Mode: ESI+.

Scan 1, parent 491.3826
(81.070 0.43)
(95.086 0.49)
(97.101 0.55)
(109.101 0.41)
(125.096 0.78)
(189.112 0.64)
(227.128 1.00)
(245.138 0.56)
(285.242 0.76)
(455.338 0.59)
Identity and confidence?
Fragments with one fitting formula: 109.101 C8H13+, 97.101 C7H13+, 95.086 C7H11+, 81.070 C6H9+. No confident formula. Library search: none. tR 5.6 min.

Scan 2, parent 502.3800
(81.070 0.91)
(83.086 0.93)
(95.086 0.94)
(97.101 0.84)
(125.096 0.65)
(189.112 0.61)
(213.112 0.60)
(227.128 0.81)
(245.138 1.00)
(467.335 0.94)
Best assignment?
Fragments with one fitting formula: 97.101 C7H13+, 95.086 C7H11+, 83.086 C6H11+, 81.070 C6H9+. No confident formula. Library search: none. tR 5.6 min.

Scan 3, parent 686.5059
(57.070 0.29) (C4H9+)
(71.086 0.30) (C5H11+)
(73.029 1.00) (C3H5O2+)
(81.070 0.14) (C6H9+)
(85.101 0.18) (C6H13+)
(89.060 0.53) (C4H9O2+)
(95.086 0.16) (C7H11+)
(97.101 0.13) (C7H13+)
(109.101 0.12) (C8H13+)
(133.086 0.31)
Identity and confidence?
Ion C34H72NO12+, likely [M+NH4]+ of C34H68O12; structure open. Class: Carboxylic acids and derivatives. This scan alone may not settle the call. tR 5.6 min.
Ranked candidates for C34H68O12 [M+NH4]+: CCCCCCCCCCCCCOCCOCCOCCOCCOCCOCCOCCOCCOCCOCCC(=O)O 15%; CCCCCCCCCCCCCOCCOCCOCCOCCOCCOCCOCCOCCOCCOCCOC=O (in silico) 11%; not listed 74%

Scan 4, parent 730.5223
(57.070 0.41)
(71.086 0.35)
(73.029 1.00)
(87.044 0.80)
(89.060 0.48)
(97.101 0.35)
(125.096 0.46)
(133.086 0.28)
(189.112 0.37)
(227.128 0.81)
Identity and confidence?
Fragments with one fitting formula: 97.101 C7H13+, 89.060 C4H9O2+, 87.044 C4H7O2+, 73.029 C3H5O2+, 71.086 C5H11+, 57.070 C4H9+. No confident formula. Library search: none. tR 5.6 min.

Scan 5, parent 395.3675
(57.070 0.27) (C4H9+)
(71.086 0.28) (C5H11+)
(81.070 0.73) (C6H9+)
(95.086 0.44) (C7H11+)
(109.101 0.27) (C8H13+)
(133.101 0.47)
(145.101 0.66) (C11H13+)
(147.117 0.38) (C11H15+)
(159.117 0.61) (C12H15+)
(395.368 1.00) (precursor)
What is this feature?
Ion C29H47+, likely [M+H-2H2O]+ of C29H50O2; structure open. Class: Steroids and steroid derivatives. tR 5.6 min.

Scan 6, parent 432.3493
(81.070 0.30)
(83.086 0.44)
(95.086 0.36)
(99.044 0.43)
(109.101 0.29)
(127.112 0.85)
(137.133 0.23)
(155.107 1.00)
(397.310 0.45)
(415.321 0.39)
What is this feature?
Formula candidates: C27H46NO3+ (score 0.73, explains 100%). Assuming C27H46NO3+: fragment formulas: 415.321 C27H43O3+, 397.310 C27H41O2+, 155.107 C9H15O2+, 137.133 C10H17+, 127.112 C8H15O+, 109.101 C8H13+, 99.044 C5H7O2+, 95.086 C7H11+, 83.086 C6H11+, 81.070 C6H9+. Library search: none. tR 5.6 min.

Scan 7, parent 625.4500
(81.070 0.78) (C6H9+)
(95.086 1.00) (C7H11+)
(99.044 0.52) (C5H7O2+)
(107.086 0.66) (C8H11+)
(109.101 0.68) (C8H13+)
(121.101 0.57)
(137.133 0.65) (C10H17+)
(149.096 0.56) (C10H13O+)
(183.102 0.67) (C10H15O3+)
(293.175 0.75) (C17H25O4+)
What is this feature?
Best ion formula, uncertain: C32H65O11+. This ion alone may not settle the call. tR 5.7 min.

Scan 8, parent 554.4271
(57.070 0.43) (C4H9+)
(71.086 0.41) (C5H11+)
(73.029 1.00) (C3H5O2+)
(81.070 0.11) (C6H9+)
(85.101 0.27) (C6H13+)
(89.060 0.96) (C4H9O2+)
(99.044 0.10) (C5H7O2+)
(133.086 0.65)
(177.112 0.18) (C8H17O4+)
(327.201 0.22) (C14H31O8+)
Annotation?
Ion C28H60NO9+, likely [M+NH4]+ of C28H56O9; structure open. This scan alone may not settle the call. tR 5.7 min.
Ranked candidates for C28H56O9 [M+NH4]+: CCCCCCCCCCCCCC(=O)OCCOCCOCCOCCOCCOCCOCCO 23%; not listed 77%

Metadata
Source: Homo sapiens
Mass spectrometer: Q Exactive
Preparation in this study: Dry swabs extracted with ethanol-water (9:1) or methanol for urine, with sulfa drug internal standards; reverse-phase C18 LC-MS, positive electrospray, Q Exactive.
Sample: extract: ethanol-water (9:1); method: C18 positive ESI, Q Exactive; clinical group: healthy; material: arm skin
Study: Amerindians UrbanizationGradient
Keywords: feces, urine, skin, urban
